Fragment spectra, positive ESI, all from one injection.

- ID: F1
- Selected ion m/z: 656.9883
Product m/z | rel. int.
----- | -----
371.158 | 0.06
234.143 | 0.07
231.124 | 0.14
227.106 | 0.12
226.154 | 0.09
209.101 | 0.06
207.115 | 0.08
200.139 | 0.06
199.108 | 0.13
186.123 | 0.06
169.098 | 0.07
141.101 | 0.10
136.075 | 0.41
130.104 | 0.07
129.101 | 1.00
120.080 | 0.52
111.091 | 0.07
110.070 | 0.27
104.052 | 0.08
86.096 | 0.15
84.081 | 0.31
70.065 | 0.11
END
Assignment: By mass alone: 136.075 C8H10NO+, 111.091 C6H11N2+, 110.070 C5H8N3+, 86.096 C5H12N+, 84.081 C5H10N+, 70.065 C4H8N+. Possible markers: 136.075 (tyrosine immonium), 110.070 (histidine immonium), 84.081 (lysine or pipecolate immonium). Observed at 4.4 min.

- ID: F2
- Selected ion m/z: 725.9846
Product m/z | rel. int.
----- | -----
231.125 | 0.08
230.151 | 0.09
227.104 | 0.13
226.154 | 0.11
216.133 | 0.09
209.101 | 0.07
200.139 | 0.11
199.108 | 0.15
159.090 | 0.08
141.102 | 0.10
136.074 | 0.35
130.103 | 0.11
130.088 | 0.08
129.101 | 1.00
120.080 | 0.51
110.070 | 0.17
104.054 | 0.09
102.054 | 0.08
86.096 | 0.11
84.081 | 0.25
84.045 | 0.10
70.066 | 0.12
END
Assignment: By mass alone: 159.090 C10H11N2+, 141.102 C7H13N2O+, 110.070 C5H8N3+, 102.054 C4H8NO2+, 86.096 C5H12N+, 84.081 C5H10N+. Possible markers: 110.070 (histidine immonium), 84.081 (lysine or pipecolate immonium). Observed at 4.4 min.

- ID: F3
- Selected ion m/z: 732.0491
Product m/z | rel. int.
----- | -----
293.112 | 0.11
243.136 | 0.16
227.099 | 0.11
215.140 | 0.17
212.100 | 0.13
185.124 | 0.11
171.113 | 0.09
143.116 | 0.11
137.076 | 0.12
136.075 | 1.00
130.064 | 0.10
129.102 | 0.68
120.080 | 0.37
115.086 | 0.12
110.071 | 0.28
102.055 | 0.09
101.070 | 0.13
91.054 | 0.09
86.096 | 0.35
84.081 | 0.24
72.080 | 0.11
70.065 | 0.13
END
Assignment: By mass alone: 115.086 C5H11N2O+, 110.071 C5H8N3+, 102.055 C4H8NO2+, 91.054 C7H7+, 86.096 C5H12N+, 84.081 C5H10N+, 72.080 C4H10N+, 70.065 C4H8N+. Possible markers: 110.071 (histidine immonium), 86.096 (leucine or isoleucine immonium), 84.081 (lysine or pipecolate immonium). Observed at 4.6 min.

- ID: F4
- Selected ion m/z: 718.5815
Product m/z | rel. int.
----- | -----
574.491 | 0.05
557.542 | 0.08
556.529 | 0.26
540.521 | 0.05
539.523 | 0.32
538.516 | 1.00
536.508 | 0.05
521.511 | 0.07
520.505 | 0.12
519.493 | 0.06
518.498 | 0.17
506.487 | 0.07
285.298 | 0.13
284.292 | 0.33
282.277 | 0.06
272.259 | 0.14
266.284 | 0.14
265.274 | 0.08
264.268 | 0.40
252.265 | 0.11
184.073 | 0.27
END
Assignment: Probably HexCer 34:0;O3, C40H79NO9, as [M+H]+. (p = 0.75). Observed at 8.8 min.
Assigned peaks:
- m/z 184.073 C9H12O4+•
- m/z 264.268 C18H34N+
- m/z 266.284 C18H36N+
- m/z 282.277 C18H36NO+
- m/z 520.505 C34H66NO2+
- m/z 538.516 C34H68NO3+
- m/z 556.529 C34H70NO4+

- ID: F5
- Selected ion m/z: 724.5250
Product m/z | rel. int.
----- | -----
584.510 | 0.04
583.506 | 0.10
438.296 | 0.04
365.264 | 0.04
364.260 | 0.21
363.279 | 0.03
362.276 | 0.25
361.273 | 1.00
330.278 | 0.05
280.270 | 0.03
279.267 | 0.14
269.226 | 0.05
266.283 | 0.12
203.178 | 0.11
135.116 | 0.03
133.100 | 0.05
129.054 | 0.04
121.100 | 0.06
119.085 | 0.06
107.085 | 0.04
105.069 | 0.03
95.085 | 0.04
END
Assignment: A weak lead: PE O-36:5, C41H74NO7P, [M+H]+. (p = 0.55). Observed at 9.2 min.
Assigned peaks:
- m/z 95.085 C7H11+
- m/z 119.085 C9H11+
- m/z 121.100 C9H13+
- m/z 129.054 C6H9O3+
- m/z 133.100 C10H13+
- m/z 203.178 C15H23+
- m/z 266.283 C18H36N+
- m/z 269.226 C20H29+
- m/z 279.267 C19H35O+
- m/z 330.278 C22H36NO+
- m/z 361.273 C23H37O3+
- m/z 364.260 C18H39NO4P+
- m/z 438.296 C21H45NO6P+
- m/z 583.506 C39H67O3+

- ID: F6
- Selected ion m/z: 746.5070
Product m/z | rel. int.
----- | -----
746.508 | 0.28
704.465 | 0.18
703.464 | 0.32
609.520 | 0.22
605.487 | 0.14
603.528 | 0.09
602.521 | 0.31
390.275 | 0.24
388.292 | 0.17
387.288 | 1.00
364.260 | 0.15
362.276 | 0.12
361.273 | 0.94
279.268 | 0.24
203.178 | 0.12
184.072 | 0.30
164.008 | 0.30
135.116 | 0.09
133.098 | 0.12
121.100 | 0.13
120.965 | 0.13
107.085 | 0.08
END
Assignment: Tentative composition C41H74NNaO7P+. (p = 0.59). Observed at 9.2 min.
Assigned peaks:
- m/z 107.085 C8H11+
- m/z 121.100 C9H13+
- m/z 135.116 C10H15+
- m/z 164.008 C2H8NNaO4P+
- m/z 203.178 C15H23+
- m/z 279.268 C19H35O+
- m/z 361.273 C23H37O3+
- m/z 387.288 C25H39O3+
- m/z 603.528 C37H72NaO4+
- m/z 605.487 C39H66NaO3+
- m/z 609.520 C39H70NaO3+
- m/z 703.464 C39H69NaO7P+
- m/z 746.508 precursor

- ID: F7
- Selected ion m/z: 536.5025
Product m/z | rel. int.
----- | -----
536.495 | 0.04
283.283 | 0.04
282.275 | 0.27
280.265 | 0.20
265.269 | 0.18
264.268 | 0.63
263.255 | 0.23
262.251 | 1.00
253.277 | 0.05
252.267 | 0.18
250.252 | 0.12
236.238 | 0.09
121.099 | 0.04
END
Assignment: Tentative composition C34H66NO3+. Another ion of the same compound would help confirm this. (p = 0.82). Observed at 9.3 min.
Assigned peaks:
- m/z 250.252 C17H32N+
- m/z 252.267 C17H34N+
- m/z 262.251 C18H32N+
- m/z 264.268 C18H34N+

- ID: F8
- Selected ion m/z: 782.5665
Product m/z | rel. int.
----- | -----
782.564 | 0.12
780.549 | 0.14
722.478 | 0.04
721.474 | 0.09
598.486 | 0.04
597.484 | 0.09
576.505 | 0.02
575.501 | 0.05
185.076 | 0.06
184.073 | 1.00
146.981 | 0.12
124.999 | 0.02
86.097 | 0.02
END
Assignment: Tentative composition C44H81NO8P+. Likely class: Glycerophospholipids. (p = 0.70). Observed at 9.3 min.
Assigned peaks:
- m/z 184.073 C5H15NO4P+
- m/z 575.501 C37H67O4+
- m/z 782.564 precursor

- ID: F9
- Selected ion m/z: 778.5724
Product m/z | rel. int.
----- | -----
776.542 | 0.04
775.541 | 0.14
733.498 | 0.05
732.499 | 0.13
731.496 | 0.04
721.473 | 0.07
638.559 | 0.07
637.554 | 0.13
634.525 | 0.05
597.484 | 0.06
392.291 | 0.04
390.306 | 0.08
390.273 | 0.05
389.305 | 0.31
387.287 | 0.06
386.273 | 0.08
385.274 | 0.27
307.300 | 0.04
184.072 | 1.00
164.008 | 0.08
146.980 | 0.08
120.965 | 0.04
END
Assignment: Tentative composition C45H81NO7P+. (p = 0.69). Observed at 9.6 min.
Assigned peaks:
- m/z 184.072 C5H15NO4P+
- m/z 385.274 C25H37O3+
- m/z 387.287 C25H39O3+
- m/z 389.305 C25H41O3+
- m/z 392.291 C20H43NO4P+
- m/z 637.554 C43H73O3+
- m/z 638.559 C39H77NO3P+

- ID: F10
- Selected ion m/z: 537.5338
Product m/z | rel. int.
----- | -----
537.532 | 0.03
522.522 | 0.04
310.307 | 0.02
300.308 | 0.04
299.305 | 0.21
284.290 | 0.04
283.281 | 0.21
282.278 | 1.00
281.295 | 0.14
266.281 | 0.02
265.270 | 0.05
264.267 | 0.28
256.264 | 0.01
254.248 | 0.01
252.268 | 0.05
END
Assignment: Tentative composition C34H69N2O2+. (p = 0.63). Observed at 9.7 min.
Assigned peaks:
- m/z 252.268 C17H34N+
- m/z 264.267 C18H34N+
- m/z 281.295 C18H37N2+
- m/z 282.278 C18H36NO+
- m/z 299.305 C18H39N2O+
- m/z 537.532 precursor
Chance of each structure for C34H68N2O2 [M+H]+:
- N-[2-(hexadecanoylamino)ethyl]hexadecanamide, CCCCCCCCCCCCCCCC(=O)NCCNC(=O)CCCCCCCCCCCCCCC (33%)
- N-(2-aminoethyl)-N-hexadecanoylhexadecanamide, CCCCCCCCCCCCCCCC(=O)N(CCN)C(=O)CCCCCCCCCCCCCCC (4%)
- not listed (63%)

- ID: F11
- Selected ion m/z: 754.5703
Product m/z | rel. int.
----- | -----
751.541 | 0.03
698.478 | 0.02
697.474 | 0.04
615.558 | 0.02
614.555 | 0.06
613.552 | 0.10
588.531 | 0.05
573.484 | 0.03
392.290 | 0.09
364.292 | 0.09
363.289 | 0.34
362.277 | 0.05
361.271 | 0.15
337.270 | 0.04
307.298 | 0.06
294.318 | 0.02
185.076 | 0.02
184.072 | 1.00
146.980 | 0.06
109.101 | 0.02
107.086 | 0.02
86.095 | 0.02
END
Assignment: Tentative composition C43H81NO7P+. (p = 0.72). Observed at 9.9 min.
Assigned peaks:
- m/z 184.072 C5H15NO4P+
- m/z 307.298 C21H39O+
- m/z 361.271 C23H37O3+
- m/z 363.289 C23H39O3+
- m/z 392.290 C20H43NO4P+
- m/z 588.531 C38H70NO3+
- m/z 613.552 C41H73O3+

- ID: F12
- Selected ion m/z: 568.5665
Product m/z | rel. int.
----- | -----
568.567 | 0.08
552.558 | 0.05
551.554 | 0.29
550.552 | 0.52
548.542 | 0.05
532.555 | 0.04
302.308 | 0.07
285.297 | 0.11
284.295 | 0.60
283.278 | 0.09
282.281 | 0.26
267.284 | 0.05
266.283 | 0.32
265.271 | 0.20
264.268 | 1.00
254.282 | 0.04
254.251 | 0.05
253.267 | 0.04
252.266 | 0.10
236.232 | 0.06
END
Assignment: Probably Cer 36:0;O2, C36H73NO3, as [M+H]+. This scan alone may not settle the call. (p = 0.81). Observed at 10.0 min.
Assigned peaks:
- m/z 264.268 C18H34N+
- m/z 266.283 C18H36N+
- m/z 284.295 C18H38NO+
- m/z 550.552 C36H72NO2+
- m/z 568.567 precursor

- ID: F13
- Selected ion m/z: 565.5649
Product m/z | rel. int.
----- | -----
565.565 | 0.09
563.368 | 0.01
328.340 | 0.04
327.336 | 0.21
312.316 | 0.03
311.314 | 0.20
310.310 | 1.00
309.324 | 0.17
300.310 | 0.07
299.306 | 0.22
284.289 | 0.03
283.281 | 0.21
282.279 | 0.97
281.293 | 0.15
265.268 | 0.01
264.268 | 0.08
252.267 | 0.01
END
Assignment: Likely N-[2-(hexadecanoylamino)ethyl]octadecanamide, CCCCCCCCCCCCCCCCCC(=O)NCCNC(=O)CCCCCCCCCCCCCCC or a close isomer (C36H72N2O2, [M+H]+). (p = 0.73). Observed at 10.1 min.
Assigned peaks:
- m/z 264.268 C18H34N+
- m/z 281.293 C18H37N2+
- m/z 282.279 C18H36NO+
- m/z 309.324 C20H41N2+
- m/z 310.310 C20H40NO+
- m/z 327.336 C20H43N2O+
- m/z 565.565 precursor
Chance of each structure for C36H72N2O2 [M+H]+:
- N-[2-(hexadecanoylamino)ethyl]octadecanamide, CCCCCCCCCCCCCCCCCC(=O)NCCNC(=O)CCCCCCCCCCCCCCC (73%)
- not listed (27%)

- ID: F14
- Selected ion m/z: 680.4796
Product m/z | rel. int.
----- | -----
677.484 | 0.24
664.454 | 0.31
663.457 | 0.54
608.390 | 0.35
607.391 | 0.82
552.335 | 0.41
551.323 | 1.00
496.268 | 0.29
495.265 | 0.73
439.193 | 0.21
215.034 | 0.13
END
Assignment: Tentative composition C42H67NO4P+. Observed at 10.5 min.

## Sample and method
Organism: Homo sapiens
MS platform: impact
Material: intestinal biopsy
Clinical group: inflammatory bowel disease
Tags: IBD, Biopsy, GNPS, metabolomics
